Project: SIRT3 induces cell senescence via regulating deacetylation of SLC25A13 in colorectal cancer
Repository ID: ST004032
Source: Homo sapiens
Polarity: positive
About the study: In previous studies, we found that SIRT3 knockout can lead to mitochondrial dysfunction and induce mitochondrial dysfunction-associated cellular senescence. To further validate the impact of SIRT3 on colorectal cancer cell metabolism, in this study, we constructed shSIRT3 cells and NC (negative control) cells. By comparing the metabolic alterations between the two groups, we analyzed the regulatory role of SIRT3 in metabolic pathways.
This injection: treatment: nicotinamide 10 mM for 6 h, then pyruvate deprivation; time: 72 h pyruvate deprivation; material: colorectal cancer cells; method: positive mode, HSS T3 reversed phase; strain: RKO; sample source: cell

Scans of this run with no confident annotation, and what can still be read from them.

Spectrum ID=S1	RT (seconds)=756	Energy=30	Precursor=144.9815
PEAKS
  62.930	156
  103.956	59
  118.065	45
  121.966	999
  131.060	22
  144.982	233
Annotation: Likely inorganic or metal-containing ion.

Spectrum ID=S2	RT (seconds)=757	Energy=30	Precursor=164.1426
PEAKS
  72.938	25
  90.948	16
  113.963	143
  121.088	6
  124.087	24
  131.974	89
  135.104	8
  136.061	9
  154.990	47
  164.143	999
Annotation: Likely inorganic or metal-containing ion.

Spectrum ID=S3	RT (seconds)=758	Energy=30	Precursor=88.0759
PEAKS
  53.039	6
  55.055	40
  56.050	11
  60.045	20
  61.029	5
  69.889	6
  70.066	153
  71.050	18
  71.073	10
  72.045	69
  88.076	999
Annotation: Ion C4H10NO+, likely [M+H]+ of C4H9NO; structure open.
Chance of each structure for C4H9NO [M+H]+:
- Dimethylacetamide, CC(=O)N(C)C, p=32%
- Isobutyramide, CC(C)C(N)=O, p=13%
- Butyramide, CCCC(N)=O, p=7%
- 2-methylazetidin-2-ol, CC1(O)CCN1, p=6%
- 2-amino-2-methylcyclopropan-1-ol, CC1(N)CC1O, p=4%
- something else, p=38%

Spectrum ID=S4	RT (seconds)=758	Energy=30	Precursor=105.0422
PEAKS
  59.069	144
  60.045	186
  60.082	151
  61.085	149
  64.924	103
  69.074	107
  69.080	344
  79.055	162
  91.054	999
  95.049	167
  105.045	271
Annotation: By mass alone: 60.045 C2H6NO+.

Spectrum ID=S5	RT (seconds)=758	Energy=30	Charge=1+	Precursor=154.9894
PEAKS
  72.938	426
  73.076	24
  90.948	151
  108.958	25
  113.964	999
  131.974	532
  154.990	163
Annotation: Likely inorganic or metal-containing ion.

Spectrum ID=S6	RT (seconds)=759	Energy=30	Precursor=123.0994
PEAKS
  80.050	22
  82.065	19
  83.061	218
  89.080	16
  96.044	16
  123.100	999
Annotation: Unassigned. The spectrum may be mixed.

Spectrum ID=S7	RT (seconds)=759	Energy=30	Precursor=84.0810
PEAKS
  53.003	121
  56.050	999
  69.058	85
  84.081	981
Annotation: Ion formula probably C5H10N+.

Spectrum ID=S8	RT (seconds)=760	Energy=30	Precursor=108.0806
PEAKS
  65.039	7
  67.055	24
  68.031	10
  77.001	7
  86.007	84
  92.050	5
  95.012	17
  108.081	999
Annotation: Ion formula C7H10N+; adduct and structure open. This scan alone may not settle the call.

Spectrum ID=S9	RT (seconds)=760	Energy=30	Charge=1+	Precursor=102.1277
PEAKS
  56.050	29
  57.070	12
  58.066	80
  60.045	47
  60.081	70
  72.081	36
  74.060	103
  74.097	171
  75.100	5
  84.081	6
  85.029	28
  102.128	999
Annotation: Likely Triethylamine, CCN(CC)CC (C6H15N, [M+H]+).
Chance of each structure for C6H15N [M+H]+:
- Triethylamine, CCN(CC)CC, p=74%
- something else, p=26%

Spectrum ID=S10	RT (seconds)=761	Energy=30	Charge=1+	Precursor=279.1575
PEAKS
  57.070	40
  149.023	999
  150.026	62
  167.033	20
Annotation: [M+H]+ of C16H22O4; a weak lead is Dibutyl phthalate, CCCCOC(=O)c1ccccc1C(=O)OCCCC or something close to it. Class: Benzene and substituted derivatives.
Chance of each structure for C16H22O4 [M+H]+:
- Dibutyl phthalate, CCCCOC(=O)c1ccccc1C(=O)OCCCC, p=55%
- Diisobutyl phthalate, CC(C)COC(=O)c1ccccc1C(=O)OCC(C)C, p=11%
- something else, p=34%

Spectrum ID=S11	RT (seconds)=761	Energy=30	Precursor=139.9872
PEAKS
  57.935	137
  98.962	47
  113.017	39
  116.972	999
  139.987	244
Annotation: Likely inorganic or metal-containing ion.

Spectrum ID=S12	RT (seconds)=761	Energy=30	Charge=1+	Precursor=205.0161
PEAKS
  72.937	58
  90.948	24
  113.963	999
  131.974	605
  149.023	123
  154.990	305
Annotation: Likely inorganic or metal-containing ion.

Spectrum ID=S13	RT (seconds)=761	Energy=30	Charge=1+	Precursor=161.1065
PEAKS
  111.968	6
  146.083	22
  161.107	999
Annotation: Ion C10H13N2+, likely [M+H]+ of C10H12N2; structure open.

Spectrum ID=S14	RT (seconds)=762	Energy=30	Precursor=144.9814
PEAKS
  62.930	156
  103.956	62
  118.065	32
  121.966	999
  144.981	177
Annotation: Likely inorganic or metal-containing ion.

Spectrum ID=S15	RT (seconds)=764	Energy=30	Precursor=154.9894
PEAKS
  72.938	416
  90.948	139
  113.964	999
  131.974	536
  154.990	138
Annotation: Likely inorganic or metal-containing ion.

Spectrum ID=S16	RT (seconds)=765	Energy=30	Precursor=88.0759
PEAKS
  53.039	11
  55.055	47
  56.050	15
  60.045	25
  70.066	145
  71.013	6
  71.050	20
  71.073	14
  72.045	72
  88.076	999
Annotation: Ion C4H10NO+, likely [M+H]+ of C4H9NO; structure open.
Chance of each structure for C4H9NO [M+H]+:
- Dimethylacetamide, CC(=O)N(C)C, p=32%
- Isobutyramide, CC(C)C(N)=O, p=13%
- Butyramide, CCCC(N)=O, p=7%
- 2-methylazetidin-2-ol, CC1(O)CCN1, p=6%
- 2-amino-2-methylcyclopropan-1-ol, CC1(N)CC1O, p=4%
- something else, p=38%

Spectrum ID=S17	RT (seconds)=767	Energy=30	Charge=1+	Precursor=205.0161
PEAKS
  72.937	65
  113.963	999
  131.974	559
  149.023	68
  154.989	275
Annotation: Likely inorganic or metal-containing ion.

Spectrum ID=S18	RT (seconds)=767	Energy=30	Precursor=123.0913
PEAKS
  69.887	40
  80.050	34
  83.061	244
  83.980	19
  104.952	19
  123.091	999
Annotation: Formula candidates: C7H11N2+ 0.38. By mass alone: 83.061 C4H7N2+, 80.050 C5H6N+. The spectrum may be mixed.

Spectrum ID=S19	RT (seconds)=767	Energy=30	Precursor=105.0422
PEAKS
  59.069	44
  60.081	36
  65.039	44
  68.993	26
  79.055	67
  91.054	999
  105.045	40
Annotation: Unassigned.

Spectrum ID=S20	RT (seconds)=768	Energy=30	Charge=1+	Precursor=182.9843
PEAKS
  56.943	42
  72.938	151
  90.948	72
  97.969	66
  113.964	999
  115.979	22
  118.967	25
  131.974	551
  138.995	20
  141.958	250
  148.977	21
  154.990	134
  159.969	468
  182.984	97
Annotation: Likely inorganic or metal-containing ion.

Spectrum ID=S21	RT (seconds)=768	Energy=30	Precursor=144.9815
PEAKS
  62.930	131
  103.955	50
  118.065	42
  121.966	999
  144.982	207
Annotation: Likely inorganic or metal-containing ion.

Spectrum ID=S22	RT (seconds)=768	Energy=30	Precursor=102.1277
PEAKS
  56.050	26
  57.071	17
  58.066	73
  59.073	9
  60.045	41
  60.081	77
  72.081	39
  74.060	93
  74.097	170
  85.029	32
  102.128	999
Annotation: Likely Triethylamine, CCN(CC)CC (C6H15N, [M+H]+).
Chance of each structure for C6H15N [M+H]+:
- Triethylamine, CCN(CC)CC, p=73%
- something else, p=27%

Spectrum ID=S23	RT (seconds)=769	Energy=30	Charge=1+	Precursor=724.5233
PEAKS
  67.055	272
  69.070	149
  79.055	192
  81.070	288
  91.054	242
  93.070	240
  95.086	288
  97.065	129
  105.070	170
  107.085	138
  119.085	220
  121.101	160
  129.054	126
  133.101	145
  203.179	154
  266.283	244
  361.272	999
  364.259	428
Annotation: Tentatively the lipid PE O-36:5 (C41H74NO7P, [M+H]+).

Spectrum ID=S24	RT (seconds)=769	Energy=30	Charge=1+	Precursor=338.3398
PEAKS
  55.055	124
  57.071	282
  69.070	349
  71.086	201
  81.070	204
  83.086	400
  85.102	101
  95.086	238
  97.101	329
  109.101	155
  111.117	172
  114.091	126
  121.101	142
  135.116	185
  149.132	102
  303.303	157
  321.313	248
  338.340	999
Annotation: Tentatively the lipid FA 22:1 amide (C22H43NO, [M+H]+).

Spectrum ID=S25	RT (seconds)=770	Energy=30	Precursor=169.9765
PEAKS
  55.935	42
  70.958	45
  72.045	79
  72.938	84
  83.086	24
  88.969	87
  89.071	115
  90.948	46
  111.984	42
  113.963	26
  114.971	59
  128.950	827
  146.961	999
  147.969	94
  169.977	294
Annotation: Likely inorganic or metal-containing ion.
